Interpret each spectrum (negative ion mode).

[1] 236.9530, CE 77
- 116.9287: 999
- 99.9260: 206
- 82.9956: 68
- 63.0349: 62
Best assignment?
Likely inorganic or metal-containing ion. This scan alone may not settle the call. Confidence 0.78. RT 0.4 min.

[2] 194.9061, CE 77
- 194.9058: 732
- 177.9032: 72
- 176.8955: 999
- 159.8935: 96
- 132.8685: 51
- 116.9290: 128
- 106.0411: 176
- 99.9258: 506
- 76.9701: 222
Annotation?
Likely inorganic or metal-containing ion. Confidence 0.80. RT 0.4 min.

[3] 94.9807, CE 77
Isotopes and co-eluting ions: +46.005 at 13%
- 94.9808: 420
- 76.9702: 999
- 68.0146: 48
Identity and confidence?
The ion is CH3O3S-. This scan alone may not settle the call. Confidence 0.90. RT 0.4 min.
Peak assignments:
  94.9808 CH3O3S- (precursor)
  76.9702 CHO2S- (H2O lost)
Structure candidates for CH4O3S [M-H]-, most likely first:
  Methanesulfonic acid, CS(=O)(=O)O: 0.23
  C=S(=O)(O)O: 0.03
  something else: 0.74

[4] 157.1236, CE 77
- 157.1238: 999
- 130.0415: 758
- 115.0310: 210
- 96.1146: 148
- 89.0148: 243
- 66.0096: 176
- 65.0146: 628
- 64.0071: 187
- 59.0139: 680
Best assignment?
Ion C9H17O2-, likely [M-H]- of C9H18O2; structure open. The spectrum may be mixed. RT 0.4 min.

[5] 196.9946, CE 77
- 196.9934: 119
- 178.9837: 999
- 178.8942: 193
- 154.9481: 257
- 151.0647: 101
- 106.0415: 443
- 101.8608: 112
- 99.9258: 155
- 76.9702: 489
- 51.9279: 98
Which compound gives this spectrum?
Likely inorganic or metal-containing ion. Confidence 0.80. The spectrum may be mixed. RT 0.4 min.

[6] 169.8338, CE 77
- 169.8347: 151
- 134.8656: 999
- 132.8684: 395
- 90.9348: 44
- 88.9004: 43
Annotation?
Likely inorganic or metal-containing ion. This scan alone may not settle the call. Confidence 0.78. RT 0.4 min.

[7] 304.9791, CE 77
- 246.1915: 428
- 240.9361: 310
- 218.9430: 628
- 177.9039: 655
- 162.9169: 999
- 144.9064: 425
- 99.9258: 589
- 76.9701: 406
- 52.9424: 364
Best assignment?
Likely inorganic or metal-containing ion. Confidence 0.80. RT 0.4 min.

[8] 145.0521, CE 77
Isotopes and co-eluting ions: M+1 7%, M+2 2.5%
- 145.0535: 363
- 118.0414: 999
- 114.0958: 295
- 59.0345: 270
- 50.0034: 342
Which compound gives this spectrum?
[M-H]- of C7H6N4; best candidate, uncertain: 3-(2H-triazol-4-yl)pyridine, c1cncc(-c2cn[nH]n2)c1. Confidence 0.56. RT 0.5 min.
Peak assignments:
  145.0535 C7H5N4- (precursor)
  118.0414 C6H4N3- (HCN lost)
  50.0034 C3N- (C4H5N3 lost)
Structure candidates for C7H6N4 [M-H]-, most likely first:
  3-(2H-triazol-4-yl)pyridine, c1cncc(-c2cn[nH]n2)c1: 0.56
  something else: 0.44

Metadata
Organism: Escherichia coli
Acquired on: Thermo Orbitrap Exploris 240
Time: 2 h
Strain: clinical isolate
Material: bacterial cell pellet
Dose: 4x MIC
This injection: timepoint: 2h; treatment: 4MIC CZA - 0MIC TGC
Dataset: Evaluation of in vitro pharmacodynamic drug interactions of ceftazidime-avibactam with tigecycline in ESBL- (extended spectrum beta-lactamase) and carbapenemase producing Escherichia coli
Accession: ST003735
